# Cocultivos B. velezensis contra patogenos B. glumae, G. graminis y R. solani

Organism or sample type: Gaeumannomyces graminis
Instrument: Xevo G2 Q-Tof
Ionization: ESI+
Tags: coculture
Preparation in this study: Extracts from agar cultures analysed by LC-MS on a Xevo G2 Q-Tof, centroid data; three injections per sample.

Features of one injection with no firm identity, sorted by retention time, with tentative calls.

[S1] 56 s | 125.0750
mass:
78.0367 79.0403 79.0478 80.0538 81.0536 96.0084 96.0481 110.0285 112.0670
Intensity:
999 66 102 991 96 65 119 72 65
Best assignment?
Precursor loses CH3NO to 80.0538.

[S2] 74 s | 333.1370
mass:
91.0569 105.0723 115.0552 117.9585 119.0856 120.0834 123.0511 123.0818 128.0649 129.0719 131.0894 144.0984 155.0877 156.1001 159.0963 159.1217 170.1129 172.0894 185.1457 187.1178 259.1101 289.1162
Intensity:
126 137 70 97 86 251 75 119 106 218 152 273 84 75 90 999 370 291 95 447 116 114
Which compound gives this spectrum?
Fragments with one fitting formula: 123.0818 C8H11O+, 115.0552 C9H7+.

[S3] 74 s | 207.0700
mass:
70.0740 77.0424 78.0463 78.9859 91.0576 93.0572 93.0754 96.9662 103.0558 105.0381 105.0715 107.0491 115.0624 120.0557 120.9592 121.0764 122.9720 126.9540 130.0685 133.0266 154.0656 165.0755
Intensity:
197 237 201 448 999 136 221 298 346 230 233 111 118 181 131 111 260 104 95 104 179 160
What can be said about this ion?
Fragments with one fitting formula: 121.0764 C7H9N2+.

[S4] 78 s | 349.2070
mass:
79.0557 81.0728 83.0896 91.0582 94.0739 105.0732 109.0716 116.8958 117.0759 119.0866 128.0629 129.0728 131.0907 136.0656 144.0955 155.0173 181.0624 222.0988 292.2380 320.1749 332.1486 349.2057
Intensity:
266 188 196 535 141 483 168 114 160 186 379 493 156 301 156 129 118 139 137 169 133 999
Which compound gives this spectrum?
Fragments with one fitting formula: 119.0866 C9H11+.

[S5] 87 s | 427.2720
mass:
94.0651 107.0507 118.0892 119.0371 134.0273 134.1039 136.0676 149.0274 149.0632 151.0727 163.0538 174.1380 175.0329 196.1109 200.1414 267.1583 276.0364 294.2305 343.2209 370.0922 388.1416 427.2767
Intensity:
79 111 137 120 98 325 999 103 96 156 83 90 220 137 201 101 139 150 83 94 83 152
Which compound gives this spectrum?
Fragments with one fitting formula: 94.0651 C6H8N+.

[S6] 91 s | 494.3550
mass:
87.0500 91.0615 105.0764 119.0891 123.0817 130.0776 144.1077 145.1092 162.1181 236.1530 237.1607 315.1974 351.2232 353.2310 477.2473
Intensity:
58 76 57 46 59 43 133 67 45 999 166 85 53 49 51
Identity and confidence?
Fragments with one fitting formula: 145.1092 C5H13N4O+, 123.0817 C8H11O+.

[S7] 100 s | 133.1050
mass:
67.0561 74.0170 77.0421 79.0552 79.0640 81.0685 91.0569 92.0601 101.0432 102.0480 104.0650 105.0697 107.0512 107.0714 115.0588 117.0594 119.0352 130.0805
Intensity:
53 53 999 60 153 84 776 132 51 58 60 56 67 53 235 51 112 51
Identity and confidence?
Precursor loses C3H6 to 91.0569, C4H8 to 77.0421.

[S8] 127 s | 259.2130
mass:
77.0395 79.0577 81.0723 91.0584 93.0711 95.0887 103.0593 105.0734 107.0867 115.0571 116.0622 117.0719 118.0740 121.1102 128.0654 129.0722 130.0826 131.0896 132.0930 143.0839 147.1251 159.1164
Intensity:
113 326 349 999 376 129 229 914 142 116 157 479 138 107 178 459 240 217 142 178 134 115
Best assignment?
Fragments with one fitting formula: 147.1251 C5H15N4O+.
